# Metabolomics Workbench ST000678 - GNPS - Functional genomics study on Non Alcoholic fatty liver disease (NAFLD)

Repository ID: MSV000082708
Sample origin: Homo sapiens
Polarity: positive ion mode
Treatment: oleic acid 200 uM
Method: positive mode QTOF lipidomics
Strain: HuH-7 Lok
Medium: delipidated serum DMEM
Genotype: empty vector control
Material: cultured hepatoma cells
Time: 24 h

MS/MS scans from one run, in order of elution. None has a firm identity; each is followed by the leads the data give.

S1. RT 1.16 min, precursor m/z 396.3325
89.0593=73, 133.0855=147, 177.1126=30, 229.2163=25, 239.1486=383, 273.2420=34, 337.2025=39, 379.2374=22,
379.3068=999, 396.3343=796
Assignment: [M+NH4]+ of C20H42O6; a weak lead is 2-[2-[2-[2-(2-decoxyethoxy)ethoxy]ethoxy]ethoxy]ethanol, CCCCCCCCCCOCCOCCOCCOCCOCCO or something close to it.
Structure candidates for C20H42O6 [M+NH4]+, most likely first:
  2-[2-[2-[2-(2-decoxyethoxy)ethoxy]ethoxy]ethoxy]ethanol, CCCCCCCCCCOCCOCCOCCOCCOCCO 0.35
  CC(C)CCCCCCCOCCOCCOCCOCCOCCO 0.11
  CCCCCCC(C)CCOCCOCCOCCOCCOCCO 0.05
  CCCCC(C)CCCCOCCOCCOCCOCCOCCO 0.05
  CCCCCCCC(C)COCCOCCOCCOCCOCCO 0.05
  not listed 0.39
Fragment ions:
  396.3343 C20H46NO6+ precursor
  379.3068 C20H43O6+ (loss of NH3)
  239.1486 C10H23O6+
  133.0855 C6H13O3+
  89.0593 C4H9O2+

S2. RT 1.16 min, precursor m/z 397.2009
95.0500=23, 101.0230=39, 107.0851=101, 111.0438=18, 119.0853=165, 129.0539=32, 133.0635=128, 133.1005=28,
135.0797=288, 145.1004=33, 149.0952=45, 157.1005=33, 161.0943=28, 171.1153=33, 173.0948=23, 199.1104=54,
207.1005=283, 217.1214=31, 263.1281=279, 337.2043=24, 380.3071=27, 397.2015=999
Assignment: Best ion formula, uncertain: C24H29O5+.
Structure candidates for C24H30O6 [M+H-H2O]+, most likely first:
  Dimethyldibenzylidene sorbitol, Cc1ccc(C2OC3COC(c4ccc(C)c(C)c4)OC3C(C(O)CO)O2)cc1C 0.10
  Cc1cc(C)cc(C2OC3COC(c4cc(C)cc(C)c4)OC3C(C(O)CO)O2)c1 0.03
  not listed 0.87
Fragment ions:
  397.2015 C24H29O5+ precursor
  263.1281 C15H19O4+
  217.1214 C14H17O2+
  207.1005 C12H15O3+
  199.1104 C14H15O+
  173.0948 C12H13O+
  157.1005 C12H13+
  149.0952 C10H13O+
  145.1004 C11H13+
  135.0797 C9H11O+
  133.1005 C10H13+
  129.0539 C6H9O3+
  119.0853 C9H11+
  111.0438 C6H7O2+
  107.0851 C8H11+
  101.0230 C4H5O3+
  95.0500 C6H7O+

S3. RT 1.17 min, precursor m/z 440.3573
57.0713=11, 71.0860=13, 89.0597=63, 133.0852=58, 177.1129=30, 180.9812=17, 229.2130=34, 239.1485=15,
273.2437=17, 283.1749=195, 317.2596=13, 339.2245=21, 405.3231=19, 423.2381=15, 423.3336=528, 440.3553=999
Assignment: [M+NH4]+ of C22H46O7; a weak lead is CCCCCCCCCCOCCOCCOCCOCCOCCOCCO or something close to it.
Structure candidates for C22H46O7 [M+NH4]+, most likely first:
  CCCCCCCCCCOCCOCCOCCOCCOCCOCCO 0.60
  CC(C)CCCCCCCOCCOCCOCCOCCOCCOCCO 0.05
  CCCCCC(CCC)COCCOCCOCCOCCOCCOCCO 0.03
  not listed 0.32
Fragment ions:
  440.3553 C22H50NO7+ precursor
  423.3336 C22H47O7+ (loss of NH3)
  283.1749 C12H27O7+
  177.1129 C8H17O4+
  133.0852 C6H13O3+
  89.0597 C4H9O2+

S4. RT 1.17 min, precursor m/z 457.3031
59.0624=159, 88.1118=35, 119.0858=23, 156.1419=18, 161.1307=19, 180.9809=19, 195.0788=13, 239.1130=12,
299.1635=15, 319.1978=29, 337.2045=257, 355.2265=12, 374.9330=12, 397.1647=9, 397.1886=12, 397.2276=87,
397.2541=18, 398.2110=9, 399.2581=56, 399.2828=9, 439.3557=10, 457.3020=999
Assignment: Small ions: 119.0858 C9H11+, 88.1118 C5H14N+. Formula: undetermined. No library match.

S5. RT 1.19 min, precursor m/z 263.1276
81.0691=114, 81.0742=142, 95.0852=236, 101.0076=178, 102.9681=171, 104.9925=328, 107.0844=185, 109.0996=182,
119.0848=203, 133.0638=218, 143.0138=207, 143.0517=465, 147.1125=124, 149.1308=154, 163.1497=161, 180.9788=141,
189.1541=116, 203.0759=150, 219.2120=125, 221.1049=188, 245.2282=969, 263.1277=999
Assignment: Best ion formula, uncertain: C15H19O4+.

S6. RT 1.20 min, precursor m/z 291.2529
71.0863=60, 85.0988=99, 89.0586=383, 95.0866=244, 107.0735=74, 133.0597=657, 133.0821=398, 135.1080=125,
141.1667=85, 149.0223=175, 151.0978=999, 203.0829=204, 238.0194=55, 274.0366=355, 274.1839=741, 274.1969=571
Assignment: Small ions: 89.0586 C4H9O2+, 71.0863 C5H11+. Possible markers: 89.0586 (polyethylene glycol unit). Formula: undetermined. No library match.

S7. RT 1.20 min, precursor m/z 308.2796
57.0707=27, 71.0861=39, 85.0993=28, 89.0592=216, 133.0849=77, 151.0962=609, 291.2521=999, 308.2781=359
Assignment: Best ion formula, uncertain: C16H38NO4+.
Structure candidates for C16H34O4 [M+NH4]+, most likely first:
  2-[2-(2-decoxyethoxy)ethoxy]ethanol, CCCCCCCCCCOCCOCCOCCO 0.20
  2-[2-[2-(3-methylnonoxy)ethoxy]ethoxy]ethanol, CCCCCCC(C)CCOCCOCCOCCO 0.04
  2-[2-[2-(8-methylnonoxy)ethoxy]ethoxy]ethanol, CC(C)CCCCCCCOCCOCCOCCO 0.04
  2-[2-[2-(2-methylnonoxy)ethoxy]ethoxy]ethanol, CCCCCCCC(C)COCCOCCOCCO 0.03
  not listed 0.69
Fragment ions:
  308.2781 C16H38NO4+ precursor
  291.2521 C16H35O4+ (loss of NH3)
  151.0962 C6H15O4+

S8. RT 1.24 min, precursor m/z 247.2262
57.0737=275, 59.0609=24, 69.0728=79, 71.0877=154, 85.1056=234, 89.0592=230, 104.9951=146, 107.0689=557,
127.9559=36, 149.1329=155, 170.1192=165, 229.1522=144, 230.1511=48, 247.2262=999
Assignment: Best ion formula, uncertain: C14H31O3+. This scan alone may not settle the call.

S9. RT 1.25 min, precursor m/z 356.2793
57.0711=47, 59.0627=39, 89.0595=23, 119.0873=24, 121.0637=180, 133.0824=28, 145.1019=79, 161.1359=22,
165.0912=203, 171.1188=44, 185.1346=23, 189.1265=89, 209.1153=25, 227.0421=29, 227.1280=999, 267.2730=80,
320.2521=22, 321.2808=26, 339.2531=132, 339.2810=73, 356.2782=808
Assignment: Likely CC(C)(C)CC(C)(C)c1ccc(OCCOCCOCCO)cc1 (C20H34O4, [M+NH4]+).
Structure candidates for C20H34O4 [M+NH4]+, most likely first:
  CC(C)(C)CC(C)(C)c1ccc(OCCOCCOCCO)cc1 0.74
  not listed 0.26
Fragment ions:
  356.2782 C20H38NO4+ precursor
  339.2531 C20H35O4+ (loss of NH3)
  227.1280 C12H19O4+ from *c1ccc(OCCOCCOCCO)cc1
  189.1265 C13H17O+
  165.0912 C10H13O2+
  145.1019 C11H13+
  121.0637 C8H9O+

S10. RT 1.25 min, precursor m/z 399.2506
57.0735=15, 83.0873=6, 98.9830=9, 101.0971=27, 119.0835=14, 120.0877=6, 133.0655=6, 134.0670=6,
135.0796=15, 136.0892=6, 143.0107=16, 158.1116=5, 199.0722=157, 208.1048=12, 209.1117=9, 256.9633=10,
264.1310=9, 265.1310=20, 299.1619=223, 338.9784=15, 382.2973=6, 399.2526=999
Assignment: [M+H]+ of C18H39O7P; best candidate, uncertain: Tri(butoxyethyl)phosphate, CCCCOCCOP(=O)(OCCOCCCC)OCCOCCCC. This scan alone may not settle the call.
Structure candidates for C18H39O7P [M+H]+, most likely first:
  Tri(butoxyethyl)phosphate, CCCCOCCOP(=O)(OCCOCCCC)OCCOCCCC 0.60
  not listed 0.40
Fragment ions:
  399.2526 C18H40O7P+ precursor
  299.1619 C12H28O6P+
  199.0722 C6H16O5P+
  143.0107 C2H8O5P+
  135.0796 C9H11O+
  98.9830 H4O4P+

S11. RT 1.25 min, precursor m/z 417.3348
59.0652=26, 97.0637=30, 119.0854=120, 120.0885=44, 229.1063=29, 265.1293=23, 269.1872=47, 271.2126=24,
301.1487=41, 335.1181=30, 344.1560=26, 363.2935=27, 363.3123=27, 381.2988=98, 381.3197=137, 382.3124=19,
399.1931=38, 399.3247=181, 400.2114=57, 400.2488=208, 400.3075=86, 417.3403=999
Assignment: Losses from the precursor: NH3 to 400.3075, H2O to 399.3247. Small ions: 119.0854 C9H11+. Formula: undetermined. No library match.

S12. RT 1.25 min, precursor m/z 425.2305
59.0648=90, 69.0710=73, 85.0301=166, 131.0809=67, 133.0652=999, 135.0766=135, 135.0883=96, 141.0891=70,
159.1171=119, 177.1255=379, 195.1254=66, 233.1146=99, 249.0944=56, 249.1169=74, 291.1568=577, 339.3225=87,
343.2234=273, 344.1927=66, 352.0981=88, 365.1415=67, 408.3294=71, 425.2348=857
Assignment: Small ions: 159.1171 C12H15+, 131.0809 C5H11N2O2+. Formula: undetermined. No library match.

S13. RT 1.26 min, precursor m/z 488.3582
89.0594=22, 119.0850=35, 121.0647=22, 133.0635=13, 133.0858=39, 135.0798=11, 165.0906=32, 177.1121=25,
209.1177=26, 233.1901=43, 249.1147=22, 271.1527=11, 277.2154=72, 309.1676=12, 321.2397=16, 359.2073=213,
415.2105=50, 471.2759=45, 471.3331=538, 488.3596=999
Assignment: Likely CC(C)(C)CC(C)(C)c1ccc(OCCOCCOCCOCCOCCOCCO)cc1 (C26H46O7, [M+NH4]+).
Structure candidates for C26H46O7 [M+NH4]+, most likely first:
  CC(C)(C)CC(C)(C)c1ccc(OCCOCCOCCOCCOCCOCCO)cc1 0.77
  not listed 0.23
Fragment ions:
  488.3596 C26H50NO7+ precursor
  471.3331 C26H47O7+ (loss of NH3)
  359.2073 C18H31O7+ from *c1ccc(OCCOCCOCCOCCOCCOCCO)cc1
  233.1901 C16H25O+ from *CCOc1ccc(C(C)(C)CC(C)(C)C)cc1
  209.1177 C12H17O3+
  165.0906 C10H13O2+
  121.0647 C8H9O+
  119.0850 C9H11+

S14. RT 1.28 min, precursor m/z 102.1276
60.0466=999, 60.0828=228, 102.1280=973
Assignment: Best ion formula, uncertain: C6H16N+.

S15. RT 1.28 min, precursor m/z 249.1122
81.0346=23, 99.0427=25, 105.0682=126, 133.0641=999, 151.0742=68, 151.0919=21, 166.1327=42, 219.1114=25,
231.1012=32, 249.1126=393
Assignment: Tentative formulas, best first: C14H17O4+, score 0.93. Top candidate: [M+H]+ of C14H16O4. If C14H17O4+: fragment formulas: 151.0742 C9H11O2+, 133.0641 C9H9O+. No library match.

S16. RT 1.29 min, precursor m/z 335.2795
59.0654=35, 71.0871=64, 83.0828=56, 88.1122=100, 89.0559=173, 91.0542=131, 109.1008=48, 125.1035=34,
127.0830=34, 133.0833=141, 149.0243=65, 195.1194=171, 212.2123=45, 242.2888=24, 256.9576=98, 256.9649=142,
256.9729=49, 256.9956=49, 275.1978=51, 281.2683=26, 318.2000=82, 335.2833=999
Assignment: Best ion formula, uncertain: C18H39O5+. This scan alone may not settle the call.

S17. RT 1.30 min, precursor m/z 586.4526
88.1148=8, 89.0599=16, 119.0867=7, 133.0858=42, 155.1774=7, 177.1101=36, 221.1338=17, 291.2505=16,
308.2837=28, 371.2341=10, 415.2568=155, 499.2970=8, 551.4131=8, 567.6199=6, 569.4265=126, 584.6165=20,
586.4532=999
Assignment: Losses from the precursor: NH3 to 569.4265. Small ions: 89.0599 C4H9O2+. Formula: undetermined. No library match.

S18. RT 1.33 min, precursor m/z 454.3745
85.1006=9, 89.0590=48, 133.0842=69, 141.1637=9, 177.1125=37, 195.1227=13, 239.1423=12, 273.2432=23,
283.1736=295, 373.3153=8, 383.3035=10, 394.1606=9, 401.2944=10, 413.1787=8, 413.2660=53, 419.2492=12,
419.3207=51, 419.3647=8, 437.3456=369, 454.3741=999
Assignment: [M+NH4]+ of C23H48O7; a weak lead is CCCCCCCCCCCOCCOCCOCCOCCOCCOCCO or something close to it.
Structure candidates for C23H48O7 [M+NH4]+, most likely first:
  CCCCCCCCCCCOCCOCCOCCOCCOCCOCCO 0.39
  CCCCCCCCCC(C)OCCOCCOCCOCCOCCOCCO (in silico) 0.03
  not listed 0.58
Fragment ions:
  454.3741 C23H52NO7+ precursor
  437.3456 C23H49O7+ (loss of NH3)
  283.1736 C12H27O7+
  177.1125 C8H17O4+
  89.0590 C4H9O2+

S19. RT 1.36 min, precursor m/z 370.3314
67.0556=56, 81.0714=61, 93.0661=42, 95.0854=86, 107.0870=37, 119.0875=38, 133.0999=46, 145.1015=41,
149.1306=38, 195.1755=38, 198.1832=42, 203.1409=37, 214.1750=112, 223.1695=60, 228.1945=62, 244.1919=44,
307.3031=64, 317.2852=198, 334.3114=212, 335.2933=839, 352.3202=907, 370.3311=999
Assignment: C22H44NO3+; most likely C22H43NO3 as [M+H]+. No structure assigned.
Fragment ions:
  370.3311 C22H44NO3+ precursor
  352.3202 C22H42NO2+ (loss of H2O)
  335.2933 C22H39O2+ (loss of H2O + NH3)
  334.3114 C22H40NO+ (loss of 2 H2O)
  317.2852 C22H37O+ (loss of 2 H2O + NH3)
  244.1919 C13H26NO3+
  228.1945 C13H26NO2+
  145.1015 C11H13+
  95.0854 C7H11+

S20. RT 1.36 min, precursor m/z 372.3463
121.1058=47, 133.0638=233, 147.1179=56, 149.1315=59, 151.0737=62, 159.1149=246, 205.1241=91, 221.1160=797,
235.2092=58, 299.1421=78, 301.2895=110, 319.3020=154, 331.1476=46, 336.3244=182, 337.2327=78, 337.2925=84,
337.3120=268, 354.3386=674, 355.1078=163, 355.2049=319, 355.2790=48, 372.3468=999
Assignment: Best ion formula, uncertain: C22H46NO3+. This scan alone may not settle the call.

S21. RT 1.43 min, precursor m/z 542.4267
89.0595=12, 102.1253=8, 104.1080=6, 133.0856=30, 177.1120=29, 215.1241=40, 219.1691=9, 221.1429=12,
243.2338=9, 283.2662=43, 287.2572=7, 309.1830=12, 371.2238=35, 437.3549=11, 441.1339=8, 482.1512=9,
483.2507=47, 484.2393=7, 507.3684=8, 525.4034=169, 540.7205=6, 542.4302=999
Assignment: Small ions: 89.0595 C4H9O2+. Formula: undetermined. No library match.

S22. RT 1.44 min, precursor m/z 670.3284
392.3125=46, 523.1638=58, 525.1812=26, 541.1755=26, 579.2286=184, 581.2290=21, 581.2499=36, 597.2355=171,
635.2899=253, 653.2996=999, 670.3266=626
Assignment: Losses from the precursor: NH3 to 653.2996, H2O + NH3 to 635.2899. Formula: undetermined. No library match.
